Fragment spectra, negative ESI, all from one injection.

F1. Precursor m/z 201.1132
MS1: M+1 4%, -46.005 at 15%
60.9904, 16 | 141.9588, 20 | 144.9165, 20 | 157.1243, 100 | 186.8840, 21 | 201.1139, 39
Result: Ion formula probably C10H17O4-. This scan alone may not settle the call. Estimated probability 0.90. Observed at 10.4 min. Energy setting: 40.
Annotated peaks: 201.1139 = precursor | 157.1243 = C9H17O2-

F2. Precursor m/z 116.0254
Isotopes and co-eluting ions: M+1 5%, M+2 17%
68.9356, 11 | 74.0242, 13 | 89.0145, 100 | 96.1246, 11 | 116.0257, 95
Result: Ion C6H2N3-, likely [M-H]- of C6H3N3; structure open. Estimated probability 0.88. Observed at 10.4 min. Energy setting: 40.

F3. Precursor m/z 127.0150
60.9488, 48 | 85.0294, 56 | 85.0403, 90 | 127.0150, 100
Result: Ion formula probably C4H3N2O3-. This scan alone may not settle the call. The spectrum may be mixed. Observed at 10.4 min. Energy setting: 40.

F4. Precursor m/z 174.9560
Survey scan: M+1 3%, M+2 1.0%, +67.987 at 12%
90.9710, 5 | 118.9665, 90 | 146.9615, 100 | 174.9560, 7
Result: Likely calcium adduct ion: CaC3H3O6-. Estimated probability 0.89. Observed at 10.4 min. Energy setting: 40.

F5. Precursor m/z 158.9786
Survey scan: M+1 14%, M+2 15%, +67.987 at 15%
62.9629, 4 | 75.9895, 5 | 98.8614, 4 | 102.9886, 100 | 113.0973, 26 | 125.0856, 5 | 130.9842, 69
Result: Neutral losses: CO to 130.9842. Observed at 10.5 min. Energy setting: 40.

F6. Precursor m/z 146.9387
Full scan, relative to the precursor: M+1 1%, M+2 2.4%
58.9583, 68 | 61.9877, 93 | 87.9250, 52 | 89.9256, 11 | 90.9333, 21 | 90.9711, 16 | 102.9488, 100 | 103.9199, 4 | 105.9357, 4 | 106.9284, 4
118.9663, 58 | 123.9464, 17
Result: Likely inorganic or metal-containing ion. Estimated probability 0.80. Observed at 10.5 min. Energy setting: 40.

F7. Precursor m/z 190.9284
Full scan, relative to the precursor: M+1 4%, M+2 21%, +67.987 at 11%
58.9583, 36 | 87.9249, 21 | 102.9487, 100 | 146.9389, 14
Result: Likely inorganic or metal-containing ion. Estimated probability 0.80. Observed at 10.5 min. Energy setting: 40.

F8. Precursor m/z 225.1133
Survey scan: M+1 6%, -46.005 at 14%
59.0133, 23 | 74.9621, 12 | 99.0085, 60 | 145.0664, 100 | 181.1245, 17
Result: Ion formula probably C12H17O4-. Estimated probability 0.89. Observed at 10.5 min. Energy setting: 40.
Annotated peaks: 181.1245 = C11H17O2- | 145.0664 = C10H9O- | 99.0085 = C4H3O3- | 59.0133 = C2H3O2-

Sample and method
Organism: Canis lupus familiaris
Instrument: Thermo Q Exactive Orbitrap
Preparation in this study: Serum (100 µL) precipitated with 8:1:1 acetonitrile:methanol:acetone, dried, reconstituted in 0.1% formic acid; reversed-phase C18-PFP UHPLC, Q Exactive Orbitrap, positive and negative ESI separate injections.
Sample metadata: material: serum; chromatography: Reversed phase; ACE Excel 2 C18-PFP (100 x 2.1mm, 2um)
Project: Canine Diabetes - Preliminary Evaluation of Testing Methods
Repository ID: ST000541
